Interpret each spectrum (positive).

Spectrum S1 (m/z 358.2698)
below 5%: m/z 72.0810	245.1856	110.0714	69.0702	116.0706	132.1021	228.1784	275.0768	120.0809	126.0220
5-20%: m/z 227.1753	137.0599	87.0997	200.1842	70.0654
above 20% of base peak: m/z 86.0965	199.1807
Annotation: Likely formula C18H35N3O4 ([M+H]+, ion C18H36N3O4+). Eluted at 158 s.
Possible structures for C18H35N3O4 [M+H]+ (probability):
Leu-leu-leu, CC(C)CC(N)C(=O)NC(CC(C)C)C(=O)NC(CC(C)C)C(=O)O, p=15%
Ile-Ile-Ile, CCC(C)C(N)C(=O)NC(C(=O)NC(C(=O)O)C(C)CC)C(C)CC, p=4%
other, p=81%
Fragment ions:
245.1856 C12H25N2O3+
227.1753 C12H23N2O2+
199.1807 C11H23N2O+
137.0599 C8H9O2+
86.0965 C5H12N+
72.0810 C4H10N+
70.0654 C4H8N+

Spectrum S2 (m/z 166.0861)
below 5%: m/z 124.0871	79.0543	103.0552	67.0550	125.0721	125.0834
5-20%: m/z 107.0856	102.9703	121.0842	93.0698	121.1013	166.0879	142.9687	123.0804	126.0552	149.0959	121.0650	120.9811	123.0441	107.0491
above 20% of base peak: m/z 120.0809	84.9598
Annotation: Likely Phenylalanine, NC(Cc1ccccc1)C(=O)O (C9H11NO2, [M+H]+). Eluted at 156 s.
Possible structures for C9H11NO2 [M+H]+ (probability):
Phenylalanine, NC(Cc1ccccc1)C(=O)O, p=80%
other, p=20%
Fragment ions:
166.0879 C9H12NO2+ (precursor)
126.0552 C6H8NO2+ loss of C3H4
123.0804 C8H11O+ loss of HNCO
123.0441 C7H7O2+ loss of C2H5N
121.0650 C8H9O+ loss of CH3NO
120.0809 C8H10N+ phenylalanine immonium
107.0856 C8H11+ loss of CHNO2
107.0491 C7H7O+ loss of C2H5NO
93.0698 C7H9+ (piece *Cc1ccccc1)
79.0543 C6H7+ (piece *c1ccccc1)

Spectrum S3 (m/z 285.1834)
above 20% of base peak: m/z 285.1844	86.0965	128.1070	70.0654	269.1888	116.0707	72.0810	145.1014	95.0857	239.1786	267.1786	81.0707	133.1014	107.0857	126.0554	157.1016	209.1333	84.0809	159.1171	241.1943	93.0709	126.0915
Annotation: Losses from the precursor: CO2 to 241.1943, CH2O2 to 239.1786. Small ions: 159.1171 C12H15+, 157.1016 C12H13+, 145.1014 C11H13+, 133.1014 C10H13+, 107.0857 C8H11+, 95.0857 C7H11+, 93.0709 C7H9+, 86.0965 C5H12N+, 84.0809 C5H10N+, 81.0707 C6H9+, 72.0810 C4H10N+, 70.0654 C4H8N+. Often a marker: 86.0965 (leucine or isoleucine immonium), 84.0809 (lysine or pipecolate immonium), 70.0654 (proline immonium); isomers are possible. Eluted at 157 s.

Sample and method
Sample origin: Mus musculus
MS platform: Q-Exactive
Preparation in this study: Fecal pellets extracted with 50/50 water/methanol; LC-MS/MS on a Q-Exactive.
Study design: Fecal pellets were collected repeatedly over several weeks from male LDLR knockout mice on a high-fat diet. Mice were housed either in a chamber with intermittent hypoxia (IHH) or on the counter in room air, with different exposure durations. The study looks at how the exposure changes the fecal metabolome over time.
Sample: medium: high-fat diet; setting: In chamber; time: collection 15; cage: 2; latitude and longitude as deposited: 32.84 N, 117.26 W; dose: 8 weeks; treatment: intermittent hypoxia (IHH); genotype: LDLR knockout; material: feces; extract: 50/50 water/methanol
Study: Mouse Fecal Metabolites
Keywords: Mouse, Fecal, Feces
